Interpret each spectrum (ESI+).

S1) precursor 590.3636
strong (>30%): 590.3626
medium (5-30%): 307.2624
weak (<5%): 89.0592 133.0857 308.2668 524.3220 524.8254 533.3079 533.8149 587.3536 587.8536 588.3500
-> Low-mass fragments fit 133.0857 C6H13O3+, 89.0592 C4H9O2+. Possible markers: 133.0857 (polyethylene glycol unit), 89.0592 (polyethylene glycol unit). Retention time: 6.7 min.

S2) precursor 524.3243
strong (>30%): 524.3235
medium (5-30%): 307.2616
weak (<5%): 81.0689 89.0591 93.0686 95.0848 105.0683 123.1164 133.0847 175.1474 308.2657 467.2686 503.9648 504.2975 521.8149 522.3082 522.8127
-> Low-mass fragments fit 123.1164 C9H15+, 95.0848 C7H11+, 89.0591 C4H9O2+. Possible markers: 89.0591 (polyethylene glycol unit). Retention time: 6.7 min.

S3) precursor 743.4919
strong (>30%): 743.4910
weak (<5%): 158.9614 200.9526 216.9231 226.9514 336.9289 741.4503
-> Composition C38H72NaO12+; not identified further. This ion alone may not settle the call. Retention time: 8.0 min.

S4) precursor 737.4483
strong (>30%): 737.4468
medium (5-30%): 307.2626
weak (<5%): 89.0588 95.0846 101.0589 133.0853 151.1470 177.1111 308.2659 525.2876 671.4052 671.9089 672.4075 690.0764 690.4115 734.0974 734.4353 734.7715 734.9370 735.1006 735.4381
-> Tentative composition C40H65O12+. This scan alone may not settle the call. Estimated probability 0.75. Retention time: 6.5 min.
Assigned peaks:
  89.0588 C4H9O2+
  95.0846 C7H11+
  101.0589 C5H9O2+
  133.0853 C6H13O3+
  151.1470 C11H19+
  177.1111 C8H17O4+
  307.2626 C20H35O2+
  737.4468 C40H65O12+ (precursor)

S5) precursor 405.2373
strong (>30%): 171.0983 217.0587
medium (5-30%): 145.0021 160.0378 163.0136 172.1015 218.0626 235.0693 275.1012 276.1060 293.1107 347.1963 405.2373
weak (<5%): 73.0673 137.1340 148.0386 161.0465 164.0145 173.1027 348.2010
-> C18H39NaO6P+; most likely C18H39O6P as [M+Na]+. No structure assigned. Retention time: 6.3 min.

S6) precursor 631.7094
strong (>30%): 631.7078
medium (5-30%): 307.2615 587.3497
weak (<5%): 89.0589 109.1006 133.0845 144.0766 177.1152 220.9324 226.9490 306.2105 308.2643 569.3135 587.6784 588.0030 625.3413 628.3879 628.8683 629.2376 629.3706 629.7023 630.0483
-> Low-mass fragments fit 144.0766 C5H10N3O2+, 109.1006 C8H13+. Retention time: 6.6 min.

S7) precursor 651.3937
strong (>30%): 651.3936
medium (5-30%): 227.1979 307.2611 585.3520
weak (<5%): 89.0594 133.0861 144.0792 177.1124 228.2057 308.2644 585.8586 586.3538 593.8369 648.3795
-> Low-mass fragments fit 133.0861 C6H13O3+, 89.0594 C4H9O2+. Possible markers: 133.0861 (polyethylene glycol unit). Retention time: 6.8 min.

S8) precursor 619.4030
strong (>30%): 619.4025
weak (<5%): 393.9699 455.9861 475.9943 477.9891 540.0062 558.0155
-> Tentative composition C30H60NaO11+. Retention time: 7.0 min.

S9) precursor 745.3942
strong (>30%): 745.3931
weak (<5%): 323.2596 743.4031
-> C43H54N4NaO6+; most likely C43H54N4O6 as [M+Na]+. No structure assigned. This ion alone may not settle the call. Estimated probability 0.70. Retention time: 6.0 min.
Assigned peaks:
  323.2596 C23H33N+•
  745.3931 C43H54N4NaO6+ (precursor)

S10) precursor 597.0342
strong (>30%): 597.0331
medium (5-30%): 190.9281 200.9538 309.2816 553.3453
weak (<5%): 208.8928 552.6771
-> Likely inorganic or metal-containing ion. Estimated probability 0.65. Retention time: 7.8 min.

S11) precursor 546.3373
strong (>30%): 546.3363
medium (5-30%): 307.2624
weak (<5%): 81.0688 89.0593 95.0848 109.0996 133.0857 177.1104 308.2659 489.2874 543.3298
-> Low-mass fragments fit 133.0857 C6H13O3+, 95.0848 C7H11+, 89.0593 C4H9O2+. Possible markers: 133.0857 (polyethylene glycol unit), 89.0593 (polyethylene glycol unit). Retention time: 6.7 min.

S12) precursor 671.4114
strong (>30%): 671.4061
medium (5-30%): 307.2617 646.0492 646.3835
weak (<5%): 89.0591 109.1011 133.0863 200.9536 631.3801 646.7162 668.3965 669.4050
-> Low-mass fragments fit 133.0863 C6H13O3+, 109.1011 C8H13+, 89.0591 C4H9O2+. Possible markers: 133.0863 (polyethylene glycol unit), 89.0591 (polyethylene glycol unit). Retention time: 6.5 min.

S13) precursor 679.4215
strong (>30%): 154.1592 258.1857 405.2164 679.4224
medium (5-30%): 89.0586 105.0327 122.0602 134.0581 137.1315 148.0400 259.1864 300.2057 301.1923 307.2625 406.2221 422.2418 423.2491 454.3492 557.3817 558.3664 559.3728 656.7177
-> C42H55N4O4+; most likely C42H54N4O4 as [M+H]+. No structure assigned. Estimated probability 0.76. Retention time: 6.4 min.
Assigned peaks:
  105.0327 C7H5O+
  122.0602 C7H8NO+
  137.1315 C10H17+
  148.0400 C8H6NO2+
  154.1592 C10H20N+
  258.1857 C17H24NO+
  300.2057 C18H26N3O+
  307.2625 C20H35O2+
  405.2164 C25H29N2O3+
  422.2418 C25H32N3O3+
  454.3492 C24H46N4O4+•
  558.3664 C35H48N3O3+
  679.4224 C42H55N4O4+ (precursor)

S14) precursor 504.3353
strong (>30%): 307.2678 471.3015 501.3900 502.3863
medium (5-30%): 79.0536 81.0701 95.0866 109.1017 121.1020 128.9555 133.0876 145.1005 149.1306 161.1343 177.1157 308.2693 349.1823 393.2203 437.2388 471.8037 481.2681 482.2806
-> Low-mass fragments fit 145.1005 C11H13+, 81.0701 C6H9+, 79.0536 C6H7+. Retention time: 7.9 min.

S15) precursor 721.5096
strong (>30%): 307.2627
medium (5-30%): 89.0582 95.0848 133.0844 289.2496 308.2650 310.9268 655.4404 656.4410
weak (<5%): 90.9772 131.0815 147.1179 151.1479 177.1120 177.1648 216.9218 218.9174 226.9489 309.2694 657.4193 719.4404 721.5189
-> Tentatively CCCCCC=CCC=CCCCCCCCC(=O)OCCOCCOCCOCCOCCOCCOCCOCCOCCOCCO or a related isomer (C38H72O12, [M+H]+). Estimated probability 0.56. Retention time: 8.0 min.
Possible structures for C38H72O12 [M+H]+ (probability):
  0.56 CCCCCC=CCC=CCCCCCCCC(=O)OCCOCCOCCOCCOCCOCCOCCOCCOCCOCCO
  0.44 other
Assigned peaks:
  95.0848 C7H11+
  307.2627 C20H35O2+
  655.4404 C36H63O10+

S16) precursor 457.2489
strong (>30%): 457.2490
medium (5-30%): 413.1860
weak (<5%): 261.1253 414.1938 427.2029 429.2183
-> Composition C29H33N2O3+; not identified further. Class: Benzopyrans. Estimated probability 0.98. Retention time: 6.1 min.
Possible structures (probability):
  0.26 CCN(CC)c1ccc2c(-c3ccccc3C(=O)OC)c3ccc(=[N+](CC)CC)cc-3oc2c1 as [M]+
  0.04 CCN(CC)c1ccc2c(c1)Oc1cc(N(CC)CC)ccc1C21OC(=O)c2cc(C)ccc21 as [M+H]+
  0.70 other
Assigned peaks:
  413.1860 C26H25N2O3+
  414.1938 C26H26N2O3+•
  429.2183 C27H29N2O3+
  457.2490 C29H33N2O3+ (precursor)

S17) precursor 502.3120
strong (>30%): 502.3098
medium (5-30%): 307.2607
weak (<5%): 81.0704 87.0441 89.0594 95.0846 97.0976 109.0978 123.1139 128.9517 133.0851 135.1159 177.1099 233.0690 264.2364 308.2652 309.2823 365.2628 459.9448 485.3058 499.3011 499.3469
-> Low-mass fragments fit 89.0594 C4H9O2+, 87.0441 C4H7O2+, 81.0704 C6H9+. Possible markers: 89.0594 (polyethylene glycol unit). Retention time: 6.8 min.

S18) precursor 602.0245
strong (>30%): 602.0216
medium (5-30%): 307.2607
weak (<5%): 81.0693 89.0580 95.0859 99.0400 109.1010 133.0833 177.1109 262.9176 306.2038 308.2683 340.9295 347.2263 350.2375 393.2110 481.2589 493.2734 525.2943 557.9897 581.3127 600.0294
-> Low-mass fragments fit 109.1010 C8H13+, 95.0859 C7H11+, 81.0693 C6H9+. Retention time: 6.6 min.

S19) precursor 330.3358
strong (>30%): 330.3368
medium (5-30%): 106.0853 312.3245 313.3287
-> Tentative composition C20H44NO2+. Estimated probability 0.88. Retention time: 6.5 min.
Assigned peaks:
  106.0853 C4H12NO2+
  312.3245 C20H42NO+
  330.3368 C20H44NO2+ (precursor)

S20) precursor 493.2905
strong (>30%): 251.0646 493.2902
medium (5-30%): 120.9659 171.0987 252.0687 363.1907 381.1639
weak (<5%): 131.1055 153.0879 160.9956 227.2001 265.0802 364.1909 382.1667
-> C22H47NaO8P+; most likely C22H47O8P as [M+Na]+. No structure assigned. Estimated probability 0.82. Retention time: 7.0 min.
Assigned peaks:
  171.0987 C7H16NaO3+
  251.0646 C7H17NaO6P+
  363.1907 C15H33NaO6P+
  381.1639 C14H31NaO8P+
  493.2902 C22H47NaO8P+ (precursor)

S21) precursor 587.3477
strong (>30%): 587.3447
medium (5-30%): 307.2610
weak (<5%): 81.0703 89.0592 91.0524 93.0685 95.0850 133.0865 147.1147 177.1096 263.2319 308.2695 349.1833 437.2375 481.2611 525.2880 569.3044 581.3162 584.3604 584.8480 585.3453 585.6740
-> Low-mass fragments fit 95.0850 C7H11+, 89.0592 C4H9O2+, 81.0703 C6H9+. Retention time: 6.5 min.

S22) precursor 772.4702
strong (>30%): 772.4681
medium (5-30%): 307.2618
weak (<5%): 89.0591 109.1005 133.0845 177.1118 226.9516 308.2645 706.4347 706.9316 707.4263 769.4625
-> Low-mass fragments fit 109.1005 C8H13+, 89.0591 C4H9O2+. Possible markers: 89.0591 (polyethylene glycol unit). Retention time: 7.5 min.

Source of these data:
Source given for the study: Marine Sediment
Instrument: impact
Sample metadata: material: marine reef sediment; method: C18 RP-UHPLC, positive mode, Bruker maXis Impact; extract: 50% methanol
Dataset: SEED Sediment Samples Dec 2018
Keywords: Marine Sediment, Reef, Soil
